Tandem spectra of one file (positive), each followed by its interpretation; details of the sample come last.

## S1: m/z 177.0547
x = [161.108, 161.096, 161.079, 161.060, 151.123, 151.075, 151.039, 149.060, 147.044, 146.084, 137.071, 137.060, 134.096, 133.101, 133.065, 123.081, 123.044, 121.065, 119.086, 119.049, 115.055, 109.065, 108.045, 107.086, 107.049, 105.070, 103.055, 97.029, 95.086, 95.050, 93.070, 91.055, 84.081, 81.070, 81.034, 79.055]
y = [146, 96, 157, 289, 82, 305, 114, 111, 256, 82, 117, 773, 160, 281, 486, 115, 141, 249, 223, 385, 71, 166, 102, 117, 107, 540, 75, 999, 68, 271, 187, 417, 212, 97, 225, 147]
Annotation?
Neutral losses: CO to 149.060, CH2O to 147.044, CO2 to 133.065, C3H2O3 to 91.055. Small ions: 123.044 C7H7O2+, 121.065 C8H9O+, 115.055 C9H7+, 108.045 C6H6NO+, 107.049 C7H7O+, 105.070 C8H9+, 103.055 C8H7+, 97.029 C5H5O2+, 95.050 C6H7O+, 91.055 C7H7+, 81.070 C6H9+, 81.034 C5H5O+, 79.055 C6H7+. No confident formula. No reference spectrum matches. tR 8.9 min.

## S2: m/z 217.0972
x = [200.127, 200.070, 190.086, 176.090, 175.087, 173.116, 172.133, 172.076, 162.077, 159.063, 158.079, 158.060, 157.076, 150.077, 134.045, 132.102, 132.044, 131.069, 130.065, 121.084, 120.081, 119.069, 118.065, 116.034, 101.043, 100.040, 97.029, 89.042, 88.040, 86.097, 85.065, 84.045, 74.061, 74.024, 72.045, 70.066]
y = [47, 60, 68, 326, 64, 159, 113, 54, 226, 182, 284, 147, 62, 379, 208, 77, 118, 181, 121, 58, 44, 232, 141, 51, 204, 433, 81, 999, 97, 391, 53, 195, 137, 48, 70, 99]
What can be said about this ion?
Ion C12H13N2O2+, likely [M+H]+ of C12H12N2O2; structure open. Much of the strong signal is not assigned to this ion. tR 8.9 min.

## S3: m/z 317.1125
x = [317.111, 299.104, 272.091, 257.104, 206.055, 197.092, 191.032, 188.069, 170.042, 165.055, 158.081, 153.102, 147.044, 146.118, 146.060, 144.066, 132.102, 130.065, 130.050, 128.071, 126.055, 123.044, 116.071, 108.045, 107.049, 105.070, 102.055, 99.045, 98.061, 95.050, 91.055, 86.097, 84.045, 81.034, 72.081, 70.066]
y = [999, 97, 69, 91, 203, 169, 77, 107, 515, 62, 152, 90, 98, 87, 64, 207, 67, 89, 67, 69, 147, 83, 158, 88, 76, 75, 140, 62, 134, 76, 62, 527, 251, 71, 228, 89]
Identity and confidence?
Neutral losses: CH3NO to 272.091. Small ions: 158.081 C7H12NO3+, 153.102 C8H13N2O+, 146.118 C7H16NO2+, 146.060 C9H8NO+, 144.066 C6H10NO3+, 132.102 C6H14NO2+, 130.065 C9H8N+, 130.050 C5H8NO3+, 128.071 C6H10NO2+, 126.055 C6H8NO2+, 123.044 C7H7O2+, 116.071 C5H10NO2+, 108.045 C6H6NO+, 107.049 C7H7O+, 105.070 C8H9+, 102.055 C4H8NO2+, 99.045 C5H7O2+, 98.061 C5H8NO+, 95.050 C6H7O+, 91.055 C7H7+, 86.097 C5H12N+, 84.045 C4H6NO+, 81.034 C5H5O+, 72.081 C4H10N+, 70.066 C4H8N+. No confident formula. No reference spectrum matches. tR 8.9 min.

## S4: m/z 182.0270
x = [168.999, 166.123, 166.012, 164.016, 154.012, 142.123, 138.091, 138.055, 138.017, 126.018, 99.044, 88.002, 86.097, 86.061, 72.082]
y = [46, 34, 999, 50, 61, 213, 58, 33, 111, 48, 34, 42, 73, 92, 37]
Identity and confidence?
Ion formula probably C8H8NO2S+. The call may need more than this one scan. Much of the strong signal is not assigned to this ion. tR 8.9 min.

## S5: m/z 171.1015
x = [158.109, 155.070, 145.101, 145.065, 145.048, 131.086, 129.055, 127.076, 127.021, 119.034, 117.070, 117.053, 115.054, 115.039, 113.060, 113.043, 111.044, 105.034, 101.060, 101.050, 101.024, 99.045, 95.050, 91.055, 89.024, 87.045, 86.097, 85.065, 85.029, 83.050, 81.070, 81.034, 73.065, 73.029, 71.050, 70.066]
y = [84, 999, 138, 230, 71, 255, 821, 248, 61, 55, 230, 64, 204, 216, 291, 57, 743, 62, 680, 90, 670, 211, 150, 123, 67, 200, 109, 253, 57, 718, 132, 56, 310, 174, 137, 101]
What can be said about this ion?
Neutral losses: C3H6 to 129.055, 3 H2O to 117.070, C4H8 to 115.039. Small ions: 155.070 C8H11O3+, 129.055 C6H9O3+, 127.076 C7H11O2+, 115.039 C5H7O3+, 113.060 C6H9O2+, 111.044 C6H7O2+, 101.060 C5H9O2+, 101.024 C4H5O3+, 99.045 C5H7O2+, 95.050 C6H7O+, 89.024 C3H5O3+, 87.045 C4H7O2+, 85.065 C5H9O+, 85.029 C4H5O2+, 83.050 C5H7O+, 81.070 C6H9+, 81.034 C5H5O+, 73.065 C4H9O+, 73.029 C3H5O2+, 71.050 C4H7O+. No confident formula. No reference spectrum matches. tR 8.9 min.

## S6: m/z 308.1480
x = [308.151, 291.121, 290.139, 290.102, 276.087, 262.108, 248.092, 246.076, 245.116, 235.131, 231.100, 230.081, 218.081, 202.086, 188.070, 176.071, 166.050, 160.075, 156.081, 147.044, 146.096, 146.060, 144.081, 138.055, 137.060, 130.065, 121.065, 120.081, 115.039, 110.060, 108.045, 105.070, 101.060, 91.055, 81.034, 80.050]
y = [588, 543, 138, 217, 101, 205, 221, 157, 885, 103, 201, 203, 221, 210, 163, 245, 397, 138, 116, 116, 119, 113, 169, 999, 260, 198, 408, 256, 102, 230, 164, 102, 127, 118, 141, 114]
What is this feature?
Neutral losses: H2O to 290.139, C2H6O to 262.108, C6H10O5 to 146.096. Small ions: 156.081 C11H10N+, 146.096 C10H12N+, 144.081 C10H10N+, 138.055 C7H8NO2+, 130.065 C9H8N+, 121.065 C8H9O+, 120.081 C8H10N+, 115.039 C5H7O3+, 110.060 C6H8NO+, 108.045 C6H6NO+, 105.070 C8H9+, 101.060 C5H9O2+, 91.055 C7H7+, 81.034 C5H5O+, 80.050 C5H6N+. No confident formula. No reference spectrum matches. tR 9.0 min.

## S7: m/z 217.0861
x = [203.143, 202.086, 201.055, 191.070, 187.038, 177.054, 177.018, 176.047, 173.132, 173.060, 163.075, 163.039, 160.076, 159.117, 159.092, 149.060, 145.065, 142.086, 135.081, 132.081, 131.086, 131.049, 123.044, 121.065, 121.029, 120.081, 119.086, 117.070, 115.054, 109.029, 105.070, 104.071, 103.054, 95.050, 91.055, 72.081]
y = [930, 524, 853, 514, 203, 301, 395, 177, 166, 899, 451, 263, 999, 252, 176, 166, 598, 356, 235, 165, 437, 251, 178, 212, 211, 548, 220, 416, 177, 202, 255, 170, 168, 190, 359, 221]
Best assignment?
Neutral losses: C3H2O3 to 131.086. Small ions: 160.076 C10H10NO+, 159.092 C10H11N2+, 145.065 C10H9O+, 142.086 C7H12NO2+, 135.081 C9H11O+, 131.086 C10H11+, 123.044 C7H7O2+, 121.065 C8H9O+, 119.086 C9H11+, 117.070 C9H9+, 115.054 C9H7+, 109.029 C6H5O2+, 103.054 C8H7+, 95.050 C6H7O+, 91.055 C7H7+, 72.081 C4H10N+. No confident formula. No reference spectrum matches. tR 9.0 min.

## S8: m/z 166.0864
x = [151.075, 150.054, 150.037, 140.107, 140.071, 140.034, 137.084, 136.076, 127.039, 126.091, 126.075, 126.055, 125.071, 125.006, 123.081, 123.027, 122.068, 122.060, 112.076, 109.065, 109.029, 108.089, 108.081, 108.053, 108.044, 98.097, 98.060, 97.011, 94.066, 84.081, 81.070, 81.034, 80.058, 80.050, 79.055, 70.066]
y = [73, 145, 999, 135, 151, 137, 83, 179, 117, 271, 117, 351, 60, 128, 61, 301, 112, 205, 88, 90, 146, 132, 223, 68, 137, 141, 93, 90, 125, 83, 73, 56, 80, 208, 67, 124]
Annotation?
Ion formula probably C9H12NO2+. tR 9.0 min.

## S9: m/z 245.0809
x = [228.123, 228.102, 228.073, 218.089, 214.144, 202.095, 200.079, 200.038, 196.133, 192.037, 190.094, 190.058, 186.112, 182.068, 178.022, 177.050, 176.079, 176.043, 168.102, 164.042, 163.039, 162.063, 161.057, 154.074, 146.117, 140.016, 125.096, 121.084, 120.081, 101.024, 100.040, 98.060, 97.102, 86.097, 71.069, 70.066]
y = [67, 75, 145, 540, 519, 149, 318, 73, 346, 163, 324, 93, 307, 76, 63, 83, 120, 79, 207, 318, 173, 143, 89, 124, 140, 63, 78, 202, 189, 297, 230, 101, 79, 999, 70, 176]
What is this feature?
Small ions: 101.024 C4H5O3+, 100.040 C4H6NO2+, 98.060 C5H8NO+, 86.097 C5H12N+, 70.066 C4H8N+. No confident formula. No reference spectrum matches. tR 9.1 min.

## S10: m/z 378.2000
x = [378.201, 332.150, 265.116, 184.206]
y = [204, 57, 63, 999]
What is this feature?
Ion formula probably C17H29N3NaO5+. This scan alone may not settle the call. tR 9.1 min.
Annotated peaks: 184.206: C12H26N+; 265.116: C11H18N2NaO4+; 378.201: precursor

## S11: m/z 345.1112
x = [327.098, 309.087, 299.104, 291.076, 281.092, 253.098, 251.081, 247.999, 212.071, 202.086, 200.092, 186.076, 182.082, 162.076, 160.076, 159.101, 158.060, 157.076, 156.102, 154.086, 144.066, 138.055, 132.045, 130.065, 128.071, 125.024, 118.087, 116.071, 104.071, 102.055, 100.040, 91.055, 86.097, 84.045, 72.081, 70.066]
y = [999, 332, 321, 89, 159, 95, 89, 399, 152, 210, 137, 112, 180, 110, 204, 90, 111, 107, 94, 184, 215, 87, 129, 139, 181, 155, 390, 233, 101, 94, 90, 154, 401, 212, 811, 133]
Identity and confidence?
Small ions: 156.102 C8H14NO2+, 154.086 C8H12NO2+, 144.066 C6H10NO3+, 138.055 C7H8NO2+, 130.065 C9H8N+, 128.071 C6H10NO2+, 125.024 C6H5O3+, 118.087 C5H12NO2+, 116.071 C5H10NO2+, 104.071 C4H10NO2+, 102.055 C4H8NO2+, 100.040 C4H6NO2+, 91.055 C7H7+, 86.097 C5H12N+, 84.045 C4H6NO+, 72.081 C4H10N+, 70.066 C4H8N+. No confident formula. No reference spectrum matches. tR 9.1 min.

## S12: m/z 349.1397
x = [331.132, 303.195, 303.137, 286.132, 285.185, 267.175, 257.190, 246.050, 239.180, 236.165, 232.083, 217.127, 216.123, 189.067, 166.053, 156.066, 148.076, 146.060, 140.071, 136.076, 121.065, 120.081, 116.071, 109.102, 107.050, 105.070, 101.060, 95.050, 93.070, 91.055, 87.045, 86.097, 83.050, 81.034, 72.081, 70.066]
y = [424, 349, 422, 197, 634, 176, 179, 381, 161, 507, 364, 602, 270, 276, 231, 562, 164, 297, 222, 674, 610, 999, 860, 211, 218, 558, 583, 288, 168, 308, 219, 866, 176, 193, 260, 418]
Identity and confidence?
Ion formula probably C17H21N2O6+. tR 9.2 min.
Annotated peaks: 70.066: C4H8N+; 72.081: C4H10N+; 81.034: C5H5O+; 83.050: C5H7O+; 86.097: C5H12N+; 87.045: C4H7O2+; 91.055: C7H7+; 93.070: C7H9+; 95.050: C6H7O+; 101.060: C5H9O2+; 105.070: C8H9+; 107.050: C7H7O+; 109.102: C8H13+; 116.071: C5H10NO2+; 120.081: C8H10N+; 121.065: C8H9O+; 136.076: C8H10NO+; 140.071: C7H10NO2+; 146.060: C9H8NO+; 148.076: C9H10NO+; 156.066: C7H10NO3+; 166.053: C11H6N2+•; 189.067: C10H9N2O2+; 232.083: C9H14NO6+; 286.132: C16H18N2O3+•
Ranked candidates for C17H20N2O6 [M+H]+: NC(Cc1ccc(O)cc1)C(=O)NC1(C(=O)O)CCC2C(C(=O)O)C21, p=0.10; other, p=0.90

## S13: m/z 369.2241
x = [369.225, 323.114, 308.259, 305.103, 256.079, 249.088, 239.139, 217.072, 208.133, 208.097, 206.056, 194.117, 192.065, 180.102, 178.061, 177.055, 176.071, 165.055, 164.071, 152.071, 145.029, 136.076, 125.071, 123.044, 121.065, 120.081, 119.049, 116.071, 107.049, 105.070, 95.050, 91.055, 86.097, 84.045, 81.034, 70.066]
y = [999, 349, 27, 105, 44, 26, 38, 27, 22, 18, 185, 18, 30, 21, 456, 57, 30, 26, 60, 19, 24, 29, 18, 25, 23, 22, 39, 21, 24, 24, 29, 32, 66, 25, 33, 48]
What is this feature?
Small ions: 136.076 C8H10NO+, 123.044 C7H7O2+, 107.049 C7H7O+, 105.070 C8H9+, 95.050 C6H7O+, 91.055 C7H7+, 86.097 C5H12N+, 84.045 C4H6NO+, 81.034 C5H5O+, 70.066 C4H8N+. No confident formula. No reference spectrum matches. tR 9.2 min.

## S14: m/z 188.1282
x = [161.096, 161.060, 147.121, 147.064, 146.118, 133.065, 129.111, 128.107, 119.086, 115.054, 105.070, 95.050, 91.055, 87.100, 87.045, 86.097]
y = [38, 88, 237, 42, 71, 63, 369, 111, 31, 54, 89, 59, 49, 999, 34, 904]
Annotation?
Ion C9H18NO3+, likely [M+H]+ of C9H17NO3; structure open. Much of the strong signal is not assigned to this ion. tR 9.2 min.

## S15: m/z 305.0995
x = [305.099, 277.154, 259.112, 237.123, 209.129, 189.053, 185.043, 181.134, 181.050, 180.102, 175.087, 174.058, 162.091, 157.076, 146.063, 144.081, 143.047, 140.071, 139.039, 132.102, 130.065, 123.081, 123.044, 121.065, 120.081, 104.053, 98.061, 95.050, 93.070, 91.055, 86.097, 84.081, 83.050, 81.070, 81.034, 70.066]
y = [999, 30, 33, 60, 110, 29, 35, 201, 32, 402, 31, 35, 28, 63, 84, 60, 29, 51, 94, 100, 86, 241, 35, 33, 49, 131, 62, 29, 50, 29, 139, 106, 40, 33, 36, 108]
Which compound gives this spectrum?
Small ions: 157.076 C10H9N2+, 144.081 C10H10N+, 140.071 C7H10NO2+, 139.039 C7H7O3+, 132.102 C6H14NO2+, 130.065 C9H8N+, 123.081 C8H11O+, 123.044 C7H7O2+, 121.065 C8H9O+, 120.081 C8H10N+, 98.061 C5H8NO+, 95.050 C6H7O+, 93.070 C7H9+, 91.055 C7H7+, 86.097 C5H12N+, 84.081 C5H10N+, 83.050 C5H7O+, 81.070 C6H9+, 81.034 C5H5O+, 70.066 C4H8N+. Tentative formulas, best first: C12H21N2O3S2+, score 0.09. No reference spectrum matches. tR 9.2 min.

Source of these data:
Source given for the study: Streptomyces
MS platform: Q Exactive
Sample: extract: methanol; genotype: wild type
Data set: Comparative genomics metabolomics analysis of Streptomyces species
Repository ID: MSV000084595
